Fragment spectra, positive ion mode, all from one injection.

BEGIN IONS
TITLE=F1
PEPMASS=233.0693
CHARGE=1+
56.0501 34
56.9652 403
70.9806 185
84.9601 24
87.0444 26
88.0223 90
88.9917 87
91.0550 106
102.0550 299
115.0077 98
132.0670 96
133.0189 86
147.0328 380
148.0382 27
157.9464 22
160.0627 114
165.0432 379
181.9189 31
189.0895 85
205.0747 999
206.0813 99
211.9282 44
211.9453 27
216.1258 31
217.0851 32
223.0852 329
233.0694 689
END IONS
Probably not a sample metabolite as such: calcium adduct ion, CaC8H17O5+. (p = 0.78). Retention 1.5 min.

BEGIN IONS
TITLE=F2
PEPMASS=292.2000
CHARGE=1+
74.0601 35
86.0599 62 C4H8NO+
88.0392 63 C3H6NO2+
96.9216 23
98.9188 24
102.0548 29
114.0549 79 C5H8NO2+
118.0861 115 C5H12NO2+
132.0655 660
133.0690 28
160.0602 999
161.0637 54
175.1188 56
247.0918 25
END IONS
Ion formula probably C14H27N3NaO2+. This ion alone may not settle the call. (p = 0.64). Retention 0.3 min.

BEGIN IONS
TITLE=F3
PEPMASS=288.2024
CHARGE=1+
60.0562 62
70.0656 70 C4H8N+
86.0972 254 C5H12N+
90.9770 56
92.8639 61
116.9516 64
116.9978 70
135.0081 66
144.0002 65
175.1189 514 C6H15N4O2+
237.9106 88
288.2026 999 precursor
END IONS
C12H26N5O3+; most likely C12H25N5O3 as [M+H]+. No structure assigned. Likely class: Carboxylic acids and derivatives. (p = 0.72). Retention 1.2 min.
Structure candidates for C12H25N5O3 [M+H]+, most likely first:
  isoleucylarginine, CCC(C)C(N)C(=O)NC(CCCN=C(N)N)C(=O)O: 0.16
  LR dipeptide, CC(C)CC(N)C(=O)NC(CCCN=C(N)N)C(=O)O: 0.09
  not listed: 0.75

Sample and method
Sample origin: Homo sapiens
MS platform: Q Exactive
Preparation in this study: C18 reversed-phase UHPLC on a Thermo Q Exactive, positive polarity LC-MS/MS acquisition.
Method: C18 RP-UHPLC, positive mode, Q Exactive
Material: blood plasma
Dataset: ONR HumanStudy
Tags: Sleep
